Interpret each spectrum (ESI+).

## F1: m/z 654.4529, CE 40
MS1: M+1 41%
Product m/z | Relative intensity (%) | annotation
57.0708 | 14 | C4H9+
58.0661 | 18 | 
116.1072 | 14 | 
147.1160 | 18 | 
175.1119 | 100 | C12H15O+
269.1538 | 42 | C18H21O2+
308.1828 | 11 | 
325.2164 | 98 | C22H29O2+
337.2141 | 12 | 
431.2568 | 14 | 
Call: Ion C43H60NO4+, likely [M+NH4]+ of C43H56O4; structure open. Eluted at 207 s.
Ranked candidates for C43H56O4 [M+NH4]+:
  0.27 CC(C)(C)c1ccc(O)c(Cc2cc(C(C)(C)C)cc(Cc3cc(C(C)(C)C)cc(Cc4cc(C(C)(C)C)ccc4O)c3O)c2O)c1
  0.06 CC(C)(C)c1cc(Cc2ccc(O)c(C(C)(C)C)c2)c(O)c(Cc2cc(C(C)(C)C)cc(Cc3ccc(O)c(C(C)(C)C)c3)c2O)c1
  0.04 CC(C)(C)c1cc(C(c2ccc(O)c(C(C)(C)C)c2)C(C)(c2ccc(O)c(C(C)(C)C)c2)c2ccc(O)c(C(C)(C)C)c2)ccc1O
  0.63 none of these

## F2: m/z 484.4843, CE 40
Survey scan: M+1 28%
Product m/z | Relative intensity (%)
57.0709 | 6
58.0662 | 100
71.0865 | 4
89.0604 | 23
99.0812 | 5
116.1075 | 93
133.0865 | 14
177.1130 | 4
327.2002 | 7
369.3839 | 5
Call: Low-mass fragments fit 89.0604 C4H9O2+, 58.0662 C3H8N+, 57.0709 C4H9+. Often a marker: 89.0604 (polyethylene glycol unit); isomers are possible. Eluted at 211 s.

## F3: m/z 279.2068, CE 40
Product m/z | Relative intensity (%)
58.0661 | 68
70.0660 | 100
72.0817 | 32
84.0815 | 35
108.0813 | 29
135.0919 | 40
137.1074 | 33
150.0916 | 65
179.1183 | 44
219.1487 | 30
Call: Formula candidates: C16H27N2O2+ (score 0.53, explains 91%). Top candidate: [M+H]+ of C16H26N2O2. Assuming C16H27N2O2+: assigned ions: 179.1183 C10H15N2O+, 150.0916 C9H12NO+, 137.1074 C8H13N2+, 108.0813 C7H10N+, 84.0815 C5H10N+, 72.0817 C4H10N+, 70.0660 C4H8N+, 58.0661 C3H8N+. The spectrum may be mixed. Eluted at 217 s.

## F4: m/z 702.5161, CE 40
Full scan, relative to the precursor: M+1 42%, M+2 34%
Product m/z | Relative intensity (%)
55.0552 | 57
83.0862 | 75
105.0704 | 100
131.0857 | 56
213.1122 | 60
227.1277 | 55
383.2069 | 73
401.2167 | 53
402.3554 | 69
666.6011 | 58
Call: Low-mass fragments fit 131.0857 C10H11+, 105.0704 C8H9+, 83.0862 C6H11+, 55.0552 C4H7+. Eluted at 218 s.

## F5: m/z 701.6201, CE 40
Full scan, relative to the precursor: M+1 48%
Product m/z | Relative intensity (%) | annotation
91.0548 | 13 | C7H7+
95.0861 | 7 | C7H11+
105.0704 | 100 | C8H9+
117.0703 | 50 | C9H9+
131.0857 | 49 | C10H11+
143.0862 | 9 | C11H11+
145.1012 | 17 | C11H13+
384.3261 | 64 | 
401.3523 | 84 | 
665.5990 | 41 | C44H77N2O2+ (2 H2O lost)
Call: [M+H]+ of C44H80N2O4; a weak lead is CCCCCCC(O)CCCCCCCCCCC(=O)NCc1cccc(CNC(=O)CCCCCCCCCCC(O)CCCCCC)c1 or something close to it. Eluted at 218 s.
Ranked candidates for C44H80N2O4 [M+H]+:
  0.51 CCCCCCC(O)CCCCCCCCCCC(=O)NCc1cccc(CNC(=O)CCCCCCCCCCC(O)CCCCCC)c1
  0.49 none of these

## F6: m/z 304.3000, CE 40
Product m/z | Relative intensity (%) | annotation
58.0661 | 31 | C3H8N+
84.0815 | 5 | C5H10N+
91.0549 | 91 | C7H7+
134.0968 | 7 | 
149.1075 | 14 | 
162.1273 | 5 | 
163.1230 | 32 | 
212.2374 | 19 | C14H30N+ (C7H8 lost)
220.1817 | 5 | 
304.3001 | 100 | C21H38N+ precursor
Call: [M]+ of C21H38N; a weak lead is Benzododecinium, CCCCCCCCCCCC[N+](C)(C)Cc1ccccc1 or something close to it. The spectrum may be mixed. Eluted at 220 s.
Ranked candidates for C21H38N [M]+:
  0.58 Benzododecinium, CCCCCCCCCCCC[N+](C)(C)Cc1ccccc1
  0.42 none of these

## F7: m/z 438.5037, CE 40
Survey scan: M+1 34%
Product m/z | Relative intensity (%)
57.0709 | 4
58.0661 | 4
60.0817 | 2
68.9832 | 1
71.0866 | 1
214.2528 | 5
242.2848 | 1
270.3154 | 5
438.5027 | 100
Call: Low-mass fragments fit 71.0866 C5H11+, 60.0817 C3H10N+, 58.0661 C3H8N+, 57.0709 C4H9+. Eluted at 222 s.

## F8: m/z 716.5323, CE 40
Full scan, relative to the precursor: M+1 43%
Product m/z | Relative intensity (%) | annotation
55.0552 | 57 | C4H7+
83.0863 | 26 | C6H11+
97.1018 | 76 | C7H13+
125.0964 | 65 | C8H13O+
189.1124 | 30 | C9H17O4+
227.1279 | 100 | C12H19O4+
397.2219 | 68 | 
415.2320 | 50 | 
511.3989 | 55 | 
681.4958 | 27 | C39H69O9+ (H2O + NH3 lost)
Call: Tentative composition C39H74NO10+. Eluted at 230 s.

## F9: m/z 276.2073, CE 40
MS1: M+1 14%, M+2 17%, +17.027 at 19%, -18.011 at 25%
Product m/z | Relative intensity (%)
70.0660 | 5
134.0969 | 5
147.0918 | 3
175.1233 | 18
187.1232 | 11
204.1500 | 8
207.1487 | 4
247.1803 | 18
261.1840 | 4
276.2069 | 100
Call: Low-mass fragments fit 147.0918 C9H11N2+, 70.0660 C4H8N+. Often a marker: 70.0660 (proline immonium); isomers are possible. Eluted at 230 s.

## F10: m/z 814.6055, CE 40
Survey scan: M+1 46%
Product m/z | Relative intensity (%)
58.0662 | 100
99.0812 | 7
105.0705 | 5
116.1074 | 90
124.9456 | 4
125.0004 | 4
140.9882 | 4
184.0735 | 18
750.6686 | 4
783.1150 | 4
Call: Low-mass fragments fit 105.0705 C8H9+, 99.0812 C6H11O+, 58.0662 C3H8N+. Eluted at 231 s.

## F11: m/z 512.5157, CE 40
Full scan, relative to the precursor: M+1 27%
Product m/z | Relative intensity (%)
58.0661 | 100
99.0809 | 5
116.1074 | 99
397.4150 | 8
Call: Formula candidates: C31H66N3O2+ (score 0.31, explains 86%). Low-mass fragments fit 58.0661 C3H8N+. Eluted at 267 s.

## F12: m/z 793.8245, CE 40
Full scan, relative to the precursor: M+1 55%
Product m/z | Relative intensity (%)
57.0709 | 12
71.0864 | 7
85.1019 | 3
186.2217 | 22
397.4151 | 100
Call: Tentative composition C50H105N4O2+. Eluted at 269 s.

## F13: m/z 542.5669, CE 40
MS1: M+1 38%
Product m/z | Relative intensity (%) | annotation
58.0661 | 20 | C3H8N+
91.0549 | 21 | C7H7+
117.0702 | 14 | C9H9+
119.0859 | 100 | C9H11+
240.2686 | 11 | C16H34N+
422.4709 | 29 | 
542.5656 | 82 | C38H72N+ precursor
Call: Tentative composition C38H72N+. Eluted at 273 s.

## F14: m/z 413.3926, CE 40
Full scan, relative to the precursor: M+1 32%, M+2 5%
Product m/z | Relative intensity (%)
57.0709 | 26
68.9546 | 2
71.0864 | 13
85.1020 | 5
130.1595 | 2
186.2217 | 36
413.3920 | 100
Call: Formula candidates: C25H53N2S+ (score 0.13, explains 91%). Low-mass fragments fit 130.1595 C8H20N+, 85.1020 C6H13+, 71.0864 C5H11+, 57.0709 C4H9+. Eluted at 286 s.

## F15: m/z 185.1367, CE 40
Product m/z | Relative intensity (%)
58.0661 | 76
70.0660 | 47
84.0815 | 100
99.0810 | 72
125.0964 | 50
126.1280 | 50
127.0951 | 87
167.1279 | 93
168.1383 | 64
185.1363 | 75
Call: Ion C10H18NO2+, likely [M+H]+ of C10H17NO2; structure open. The selected precursor is its M+1 isotope peak. The spectrum may be mixed. Eluted at 297 s.

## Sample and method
Species: Mus musculus
Acquired on: Thermo Q Exactive Plus Orbitrap
Method: positive ion mode, reversed phase C18
Genotype: Fgf21 floxed control (wild type)
Time: 8 weeks post-surgery
Material: heart
Treatment: sham surgery (control)
Sample: surgery: Sham
Study: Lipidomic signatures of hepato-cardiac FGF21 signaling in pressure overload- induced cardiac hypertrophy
